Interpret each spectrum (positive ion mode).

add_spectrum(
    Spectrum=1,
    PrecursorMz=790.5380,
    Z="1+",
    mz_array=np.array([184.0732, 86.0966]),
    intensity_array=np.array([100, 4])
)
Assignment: The ion is C45H77NO8P+. Likely class: Glycerophospholipids. Eluted at 6.9 min. Collision energy 30.
Peak formulas, by exact mass: 86.0966 C5H12N+; 184.0732 C5H15NO4P+

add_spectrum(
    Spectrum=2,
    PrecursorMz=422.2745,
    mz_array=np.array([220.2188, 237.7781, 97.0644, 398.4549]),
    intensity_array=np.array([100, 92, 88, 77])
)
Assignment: Tentative composition C20H40NO8+. This ion alone may not settle the call. Eluted at 6.9 min. Collision energy 30.
Peak formulas, by exact mass: 97.0644 C6H9O+

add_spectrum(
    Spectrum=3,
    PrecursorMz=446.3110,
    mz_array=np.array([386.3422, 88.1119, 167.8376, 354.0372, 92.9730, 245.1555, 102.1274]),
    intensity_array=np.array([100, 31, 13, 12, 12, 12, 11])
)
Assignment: Fragments with one fitting formula: 102.1274 C6H16N+, 88.1119 C5H14N+. The spectrum may be mixed. Eluted at 6.9 min. Collision energy 30.

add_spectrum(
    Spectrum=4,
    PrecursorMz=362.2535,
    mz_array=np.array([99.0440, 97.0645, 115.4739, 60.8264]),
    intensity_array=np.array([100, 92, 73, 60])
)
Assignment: Tentative composition C18H36NO6+. The spectrum may be mixed. Eluted at 6.9 min. Collision energy 30.
Peak formulas, by exact mass: 97.0645 C6H9O+; 99.0440 C5H7O2+

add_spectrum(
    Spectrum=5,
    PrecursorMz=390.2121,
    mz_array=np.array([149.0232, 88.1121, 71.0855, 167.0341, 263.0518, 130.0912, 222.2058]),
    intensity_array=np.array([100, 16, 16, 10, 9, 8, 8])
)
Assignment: Fragments with one fitting formula: 88.1121 C5H14N+, 71.0855 C5H11+. The spectrum may be mixed. Eluted at 6.9 min. Collision energy 30.

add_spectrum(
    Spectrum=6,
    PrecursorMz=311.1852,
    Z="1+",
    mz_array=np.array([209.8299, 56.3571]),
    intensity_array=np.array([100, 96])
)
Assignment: Tentative composition C17H27O5+. This ion alone may not settle the call. Some main peaks are unassigned, so the spectrum may be mixed. The spectrum may be mixed. Eluted at 6.9 min. Collision energy 30.

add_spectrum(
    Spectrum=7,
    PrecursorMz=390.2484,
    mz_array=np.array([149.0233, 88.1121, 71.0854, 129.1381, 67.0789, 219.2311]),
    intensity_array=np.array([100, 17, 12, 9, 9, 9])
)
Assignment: Fragments with one fitting formula: 129.1381 C7H17N2+, 88.1121 C5H14N+, 71.0854 C5H11+. Eluted at 6.9 min. Collision energy 30.

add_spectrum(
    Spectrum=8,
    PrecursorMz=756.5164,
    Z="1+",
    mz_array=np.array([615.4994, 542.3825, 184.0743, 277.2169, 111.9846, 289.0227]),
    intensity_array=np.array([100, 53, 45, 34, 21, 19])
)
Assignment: The ion is C41H75NO9P+. Eluted at 6.9 min. Collision energy 30.

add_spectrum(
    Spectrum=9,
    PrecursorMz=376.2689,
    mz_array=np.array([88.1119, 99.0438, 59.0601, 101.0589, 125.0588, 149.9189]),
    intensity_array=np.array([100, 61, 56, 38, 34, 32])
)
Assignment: Tentative composition C19H38NO6+. A better scan would help confirm this. The spectrum may be mixed. Eluted at 6.9 min. Collision energy 30.
Peak formulas, by exact mass: 88.1119 C5H14N+; 99.0438 C5H7O2+; 101.0589 C5H9O2+; 125.0588 C7H9O2+

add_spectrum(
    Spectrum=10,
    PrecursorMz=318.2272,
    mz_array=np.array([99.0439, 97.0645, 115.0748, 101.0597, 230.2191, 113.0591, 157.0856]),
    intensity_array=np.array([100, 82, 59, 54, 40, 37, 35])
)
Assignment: Tentative composition C16H32NO5+. The spectrum may be mixed. Eluted at 6.9 min. Collision energy 30.
Peak formulas, by exact mass: 97.0645 C6H9O+; 99.0439 C5H7O2+; 101.0597 C5H9O2+; 113.0591 C6H9O2+; 115.0748 C6H11O2+; 157.0856 C8H13O3+

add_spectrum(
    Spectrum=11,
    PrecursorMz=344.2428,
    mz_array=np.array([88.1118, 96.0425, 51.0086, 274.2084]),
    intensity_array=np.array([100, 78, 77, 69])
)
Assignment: Tentative composition C18H34NO5+. A better scan would help confirm this. The spectrum may be mixed. Eluted at 7.0 min. Collision energy 30.

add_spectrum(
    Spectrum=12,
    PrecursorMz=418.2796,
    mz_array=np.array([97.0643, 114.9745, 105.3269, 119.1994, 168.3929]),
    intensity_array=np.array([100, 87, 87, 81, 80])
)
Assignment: Tentative composition C21H40NO7+. A better scan would help confirm this. Some main peaks are unassigned, so the spectrum may be mixed. The spectrum may be mixed. Eluted at 7.0 min. Collision energy 30.

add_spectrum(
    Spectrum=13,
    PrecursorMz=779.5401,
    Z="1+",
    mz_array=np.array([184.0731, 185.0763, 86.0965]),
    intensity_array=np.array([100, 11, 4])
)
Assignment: Likely the lipid PC 36:6 (C44H76NO8P, [M+H]+). The selected precursor is its M+1 isotope peak. Eluted at 7.0 min. Collision energy 30.

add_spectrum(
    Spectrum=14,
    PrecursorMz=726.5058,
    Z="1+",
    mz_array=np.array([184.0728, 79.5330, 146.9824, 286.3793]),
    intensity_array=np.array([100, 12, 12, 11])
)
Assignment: Likely formula C40H72NO8P ([M+H]+, ion C40H73NO8P+). Likely class: Glycerophospholipids. Eluted at 7.1 min. Collision energy 30.
Peak formulas, by exact mass: 184.0728 C5H15NO4P+

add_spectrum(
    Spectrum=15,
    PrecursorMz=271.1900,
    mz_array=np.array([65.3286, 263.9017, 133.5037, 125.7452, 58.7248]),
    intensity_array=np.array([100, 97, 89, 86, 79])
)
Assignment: Tentative composition C15H27O4+. This ion alone may not settle the call. Some main peaks are unassigned, so the spectrum may be mixed. The spectrum may be mixed. Eluted at 7.1 min. Collision energy 30.

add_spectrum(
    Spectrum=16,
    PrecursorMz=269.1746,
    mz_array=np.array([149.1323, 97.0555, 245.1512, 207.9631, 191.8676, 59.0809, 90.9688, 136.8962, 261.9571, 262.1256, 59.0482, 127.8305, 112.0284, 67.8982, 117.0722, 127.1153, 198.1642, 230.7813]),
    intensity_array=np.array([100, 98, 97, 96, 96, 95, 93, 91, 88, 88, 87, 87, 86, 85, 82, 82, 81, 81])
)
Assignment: Tentative composition C15H25O4+. Some main peaks are unassigned, so the spectrum may be mixed. The spectrum may be mixed. Eluted at 7.1 min. Collision energy 30.

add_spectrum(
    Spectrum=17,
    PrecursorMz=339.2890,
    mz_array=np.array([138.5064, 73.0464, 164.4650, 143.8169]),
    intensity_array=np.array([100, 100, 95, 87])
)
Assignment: Tentative composition C21H39O3+. May be an in-source fragment. Some main peaks are unassigned, so the spectrum may be mixed. The spectrum may be mixed. Eluted at 7.1 min. Collision energy 30.

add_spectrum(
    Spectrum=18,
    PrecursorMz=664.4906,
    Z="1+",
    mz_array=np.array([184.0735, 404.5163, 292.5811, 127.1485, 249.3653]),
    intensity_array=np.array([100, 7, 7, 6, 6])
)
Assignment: Likely the lipid PC 27:0 (C35H70NO8P, [M+H]+). A better scan would help confirm this. Eluted at 7.1 min. Collision energy 30.
Peak formulas, by exact mass: 127.1485 C9H19+; 184.0735 C5H15NO4P+

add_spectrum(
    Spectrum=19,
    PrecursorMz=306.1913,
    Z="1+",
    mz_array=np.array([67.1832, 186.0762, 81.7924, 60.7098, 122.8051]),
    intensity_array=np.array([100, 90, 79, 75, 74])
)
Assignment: Tentative composition C14H28NO6+. A better scan would help confirm this. Some main peaks are unassigned, so the spectrum may be mixed. Eluted at 7.1 min. Collision energy 30.

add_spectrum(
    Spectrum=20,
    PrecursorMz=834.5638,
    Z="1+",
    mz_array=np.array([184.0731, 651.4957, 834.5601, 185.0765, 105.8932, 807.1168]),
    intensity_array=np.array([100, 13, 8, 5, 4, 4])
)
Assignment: Tentative composition C47H81NO9P+. This ion alone may not settle the call. Eluted at 7.2 min. Collision energy 30.
Peak formulas, by exact mass: 184.0731 C5H15NO4P+; 834.5601 C47H81NO9P+ precursor

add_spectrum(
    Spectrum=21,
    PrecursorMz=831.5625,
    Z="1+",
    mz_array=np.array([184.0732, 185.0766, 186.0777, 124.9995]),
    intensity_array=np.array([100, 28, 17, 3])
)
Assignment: Tentative composition C47H80N2O8P+. This ion alone may not settle the call. Eluted at 7.2 min. Collision energy 30.
Peak formulas, by exact mass: 184.0732 C5H15NO4P+

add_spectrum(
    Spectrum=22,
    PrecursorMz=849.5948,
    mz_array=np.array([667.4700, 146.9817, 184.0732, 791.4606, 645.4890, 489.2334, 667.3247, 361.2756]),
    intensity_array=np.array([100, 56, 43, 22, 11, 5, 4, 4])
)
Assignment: Tentative composition C44H86N2O11P+. This ion alone may not settle the call. Eluted at 7.2 min. Collision energy 30.

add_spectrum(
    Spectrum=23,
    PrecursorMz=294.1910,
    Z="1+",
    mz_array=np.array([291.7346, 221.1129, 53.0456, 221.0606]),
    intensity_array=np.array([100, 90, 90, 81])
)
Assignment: Tentative composition C13H28NO6+. May be an in-source fragment. Some main peaks are unassigned, so the spectrum may be mixed. Eluted at 7.2 min. Collision energy 30.

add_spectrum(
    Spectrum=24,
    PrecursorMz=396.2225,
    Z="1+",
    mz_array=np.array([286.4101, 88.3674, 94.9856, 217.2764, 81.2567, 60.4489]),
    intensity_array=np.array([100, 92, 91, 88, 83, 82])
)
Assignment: Tentative composition C17H34NO9+. This ion alone may not settle the call. Some main peaks are unassigned, so the spectrum may be mixed. Eluted at 7.2 min. Collision energy 30.

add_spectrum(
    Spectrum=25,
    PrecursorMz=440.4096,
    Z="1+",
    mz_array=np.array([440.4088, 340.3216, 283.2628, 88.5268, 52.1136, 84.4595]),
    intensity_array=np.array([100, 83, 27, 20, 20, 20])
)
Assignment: Tentative composition C27H54NO3+. Eluted at 7.2 min. Collision energy 30.

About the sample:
MS platform: Thermo Orbitrap ID-X Tribrid
Study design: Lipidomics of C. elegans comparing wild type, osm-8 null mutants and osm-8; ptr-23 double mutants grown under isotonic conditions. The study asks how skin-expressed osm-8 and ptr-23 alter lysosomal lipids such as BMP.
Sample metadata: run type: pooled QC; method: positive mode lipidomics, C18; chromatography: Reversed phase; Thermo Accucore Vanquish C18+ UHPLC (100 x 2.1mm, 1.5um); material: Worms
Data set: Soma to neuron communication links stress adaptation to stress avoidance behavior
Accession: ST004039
